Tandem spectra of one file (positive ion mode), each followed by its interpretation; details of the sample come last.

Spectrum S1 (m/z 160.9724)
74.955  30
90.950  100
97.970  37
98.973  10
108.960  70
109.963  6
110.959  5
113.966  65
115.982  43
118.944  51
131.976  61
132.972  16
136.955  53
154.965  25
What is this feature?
Reads as inorganic or metal-containing ion. Retention 2.0 min.

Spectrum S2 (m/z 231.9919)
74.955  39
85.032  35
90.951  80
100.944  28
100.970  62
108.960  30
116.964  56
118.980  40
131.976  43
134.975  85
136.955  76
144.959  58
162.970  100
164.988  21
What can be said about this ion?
Reads as inorganic or metal-containing ion. Retention 2.0 min.

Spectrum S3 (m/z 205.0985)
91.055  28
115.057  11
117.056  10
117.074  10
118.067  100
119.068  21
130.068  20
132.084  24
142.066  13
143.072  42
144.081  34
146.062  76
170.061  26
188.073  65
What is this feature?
[M+H]+ of C11H12N2O2; best candidate, uncertain: Tryptophan, NC(Cc1c[nH]c2ccccc12)C(=O)O. A better scan would help confirm this. Retention 2.0 min.
Ranked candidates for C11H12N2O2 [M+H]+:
- Tryptophan, NC(Cc1c[nH]c2ccccc12)C(=O)O: 0.67
- something else: 0.33
Peak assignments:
- m/z 91.055 C7H7+
- m/z 118.067 C8H8N+ (loss of C3H5NO2)
- m/z 142.066 C10H8N+ (loss of CH5NO2)
- m/z 144.081 C10H10N+ (loss of CH3NO2)
- m/z 170.061 C11H8NO+ (loss of H2O + NH3)

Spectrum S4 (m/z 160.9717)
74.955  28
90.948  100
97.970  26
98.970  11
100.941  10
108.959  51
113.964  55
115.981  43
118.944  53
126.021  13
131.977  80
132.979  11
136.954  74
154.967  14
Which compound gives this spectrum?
Reads as inorganic or metal-containing ion. Retention 2.0 min.

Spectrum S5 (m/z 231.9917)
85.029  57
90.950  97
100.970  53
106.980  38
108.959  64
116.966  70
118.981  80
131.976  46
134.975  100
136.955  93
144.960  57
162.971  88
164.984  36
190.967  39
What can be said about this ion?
Reads as inorganic or metal-containing ion. Retention 2.0 min.

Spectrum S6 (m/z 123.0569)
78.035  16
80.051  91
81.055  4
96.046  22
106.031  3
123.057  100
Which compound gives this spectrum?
Mass differences fit HCN to 96.046, HNCO to 80.051, CH3NO to 78.035. Fragments with one fitting formula: 96.046 C5H6NO+. Retention 2.0 min.

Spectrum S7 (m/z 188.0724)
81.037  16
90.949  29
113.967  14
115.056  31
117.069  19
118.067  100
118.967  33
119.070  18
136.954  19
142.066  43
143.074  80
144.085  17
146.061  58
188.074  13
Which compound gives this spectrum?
Tentative composition C11H10NO2+. Much of the strong signal is not assigned to this ion. Retention 2.0 min.

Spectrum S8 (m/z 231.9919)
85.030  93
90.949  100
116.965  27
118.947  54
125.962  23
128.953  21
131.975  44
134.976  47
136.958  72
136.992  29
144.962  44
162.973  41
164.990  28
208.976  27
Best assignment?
Reads as inorganic or metal-containing ion. A better scan would help confirm this. Retention 2.1 min.

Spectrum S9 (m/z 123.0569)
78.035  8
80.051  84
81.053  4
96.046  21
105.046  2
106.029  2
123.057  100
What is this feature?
Mass differences fit HCN to 96.046, HNCO to 80.051. Fragments with one fitting formula: 96.046 C5H6NO+, 78.035 C5H4N+. Retention 2.1 min.

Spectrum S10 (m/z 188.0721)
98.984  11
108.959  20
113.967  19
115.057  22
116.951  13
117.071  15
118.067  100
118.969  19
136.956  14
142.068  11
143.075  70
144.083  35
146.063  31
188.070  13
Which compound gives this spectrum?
Tentative composition C11H10NO2+. Retention 2.1 min.
Peak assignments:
- m/z 117.071 C9H9+ (loss of C2HNO2)
- m/z 118.067 C8H8N+ (loss of C3H2O2)
- m/z 144.083 C10H10N+ (loss of CO2)
- m/z 188.070 precursor

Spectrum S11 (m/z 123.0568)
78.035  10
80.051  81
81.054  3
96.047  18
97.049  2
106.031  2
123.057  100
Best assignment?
Mass differences fit HCN to 96.047, HNCO to 80.051, CH3NO to 78.035. Retention 2.1 min.

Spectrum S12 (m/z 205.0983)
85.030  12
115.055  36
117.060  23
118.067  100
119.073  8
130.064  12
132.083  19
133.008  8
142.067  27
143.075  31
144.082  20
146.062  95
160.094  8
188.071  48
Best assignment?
Ion formula C11H13N2O2+; adduct and structure open. A better scan would help confirm this. Retention 2.1 min.
Peak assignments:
- m/z 115.055 C9H7+ (loss of C2H6N2O2)
- m/z 130.064 C9H8N+ (loss of C2H5NO2)
- m/z 144.082 C10H10N+ (loss of CH3NO2)
- m/z 146.062 C9H8NO+ (loss of C2H5NO)
- m/z 188.071 C11H10NO2+ (loss of NH3)

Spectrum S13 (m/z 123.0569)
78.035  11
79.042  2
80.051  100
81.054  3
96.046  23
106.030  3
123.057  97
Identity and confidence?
Mass differences fit HCN to 96.046, HNCO to 80.051, CH3NO to 78.035. Fragments with one fitting formula: 96.046 C5H6NO+. Retention 2.1 min.

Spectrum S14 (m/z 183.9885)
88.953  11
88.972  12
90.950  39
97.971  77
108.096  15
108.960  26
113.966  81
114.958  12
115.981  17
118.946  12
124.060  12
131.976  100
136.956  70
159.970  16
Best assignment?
Reads as inorganic or metal-containing ion. Retention 2.2 min.

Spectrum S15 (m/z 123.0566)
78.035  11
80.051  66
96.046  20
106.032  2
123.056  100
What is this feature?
Tentative composition C6H7N2O+. A better scan would help confirm this. Retention 2.2 min.

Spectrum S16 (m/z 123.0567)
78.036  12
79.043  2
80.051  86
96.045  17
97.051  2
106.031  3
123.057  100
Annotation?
Mass differences fit HCN to 96.045, HNCO to 80.051, CH3NO to 78.036. Fragments with one fitting formula: 80.051 C5H6N+. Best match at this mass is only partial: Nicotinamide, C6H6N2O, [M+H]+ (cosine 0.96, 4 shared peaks). Retention 2.2 min.

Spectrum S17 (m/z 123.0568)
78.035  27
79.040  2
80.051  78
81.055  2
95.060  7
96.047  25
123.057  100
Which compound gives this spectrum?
Mass differences fit HNCO to 80.051, CH3NO to 78.035. Retention 2.2 min.

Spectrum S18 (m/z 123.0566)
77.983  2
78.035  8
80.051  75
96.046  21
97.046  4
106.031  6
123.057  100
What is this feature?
Mass differences fit HCN to 96.046, HNCO to 80.051, CH3NO to 78.035. Fragments with one fitting formula: 80.051 C5H6N+. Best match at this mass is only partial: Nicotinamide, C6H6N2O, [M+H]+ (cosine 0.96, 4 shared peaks). Retention 2.2 min.

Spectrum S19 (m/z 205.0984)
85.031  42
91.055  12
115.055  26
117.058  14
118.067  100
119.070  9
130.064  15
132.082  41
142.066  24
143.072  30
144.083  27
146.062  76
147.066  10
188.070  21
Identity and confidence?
[M+H]+ of C11H12N2O2; best candidate, uncertain: Tryptophan, NC(Cc1c[nH]c2ccccc12)C(=O)O. Likely class: Indoles and derivatives. Retention 2.2 min.
Ranked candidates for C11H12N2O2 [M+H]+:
- Tryptophan, NC(Cc1c[nH]c2ccccc12)C(=O)O: 0.69
- something else: 0.31
Peak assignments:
- m/z 91.055 C7H7+
- m/z 115.055 C9H7+ (loss of C2H6N2O2)
- m/z 118.067 C8H8N+ (loss of C3H5NO2)
- m/z 130.064 C9H8N+ (loss of C2H5NO2)
- m/z 132.082 C9H10N+ (loss of C2H3NO2)
- m/z 142.066 C10H8N+ (loss of CH5NO2)
- m/z 188.070 C11H10NO2+ (loss of NH3)

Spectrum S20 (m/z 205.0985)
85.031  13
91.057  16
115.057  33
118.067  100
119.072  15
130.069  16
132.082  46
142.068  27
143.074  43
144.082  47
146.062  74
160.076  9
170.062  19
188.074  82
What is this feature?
Ion formula C11H13N2O2+; adduct and structure open. A better scan would help confirm this. Retention 2.3 min.

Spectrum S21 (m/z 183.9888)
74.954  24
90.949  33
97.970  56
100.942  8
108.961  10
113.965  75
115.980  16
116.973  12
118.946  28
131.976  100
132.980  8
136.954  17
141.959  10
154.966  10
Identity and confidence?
Reads as inorganic or metal-containing ion. Retention 2.3 min.

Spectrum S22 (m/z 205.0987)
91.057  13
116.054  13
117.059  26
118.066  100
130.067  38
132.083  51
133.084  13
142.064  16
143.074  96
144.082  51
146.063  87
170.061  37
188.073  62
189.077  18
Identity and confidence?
Ion formula C11H13N2O2+; adduct and structure open. A better scan would help confirm this. Retention 2.3 min.

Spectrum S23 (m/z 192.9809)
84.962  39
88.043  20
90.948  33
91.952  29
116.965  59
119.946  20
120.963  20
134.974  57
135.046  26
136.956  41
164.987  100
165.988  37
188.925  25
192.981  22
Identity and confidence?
Reads as inorganic or metal-containing ion. A better scan would help confirm this. Retention 2.3 min.

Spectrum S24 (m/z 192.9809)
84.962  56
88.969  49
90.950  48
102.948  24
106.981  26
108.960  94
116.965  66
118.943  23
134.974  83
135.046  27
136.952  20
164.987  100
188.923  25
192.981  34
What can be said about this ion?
Reads as inorganic or metal-containing ion. A better scan would help confirm this. Retention 2.3 min.

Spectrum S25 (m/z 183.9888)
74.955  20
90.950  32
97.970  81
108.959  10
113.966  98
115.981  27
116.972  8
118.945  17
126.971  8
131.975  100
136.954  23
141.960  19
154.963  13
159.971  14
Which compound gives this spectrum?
Reads as inorganic or metal-containing ion. Retention 2.3 min.

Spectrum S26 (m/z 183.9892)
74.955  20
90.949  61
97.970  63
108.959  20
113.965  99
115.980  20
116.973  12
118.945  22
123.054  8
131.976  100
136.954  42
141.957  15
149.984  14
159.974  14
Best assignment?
Reads as inorganic or metal-containing ion. Retention 2.3 min.

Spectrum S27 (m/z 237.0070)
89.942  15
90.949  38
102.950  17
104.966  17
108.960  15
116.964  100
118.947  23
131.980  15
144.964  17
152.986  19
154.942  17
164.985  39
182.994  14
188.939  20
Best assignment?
Mass differences fit C5H8O4 to 104.966, C6H10O4 to 90.949. Retention 2.3 min.

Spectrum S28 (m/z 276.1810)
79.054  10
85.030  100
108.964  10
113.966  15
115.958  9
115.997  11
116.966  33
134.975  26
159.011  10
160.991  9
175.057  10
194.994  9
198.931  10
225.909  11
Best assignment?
Likely formula C13H25NO5 ([M+H]+, ion C13H26NO5+). A better scan would help confirm this. Retention 2.4 min.
Peak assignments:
- m/z 79.054 C6H7+
- m/z 85.030 C4H5O2+
- m/z 115.997 C3H2NO4+

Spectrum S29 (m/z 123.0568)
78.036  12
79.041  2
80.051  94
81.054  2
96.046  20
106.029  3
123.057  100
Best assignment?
Mass differences fit HCN to 96.046, HNCO to 80.051, CH3NO to 78.036. Fragments with one fitting formula: 80.051 C5H6N+. Retention 2.4 min.

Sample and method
Organism: Mus musculus
Acquired on: maXis
Health: uninfected control
Material: heart tissue
Study: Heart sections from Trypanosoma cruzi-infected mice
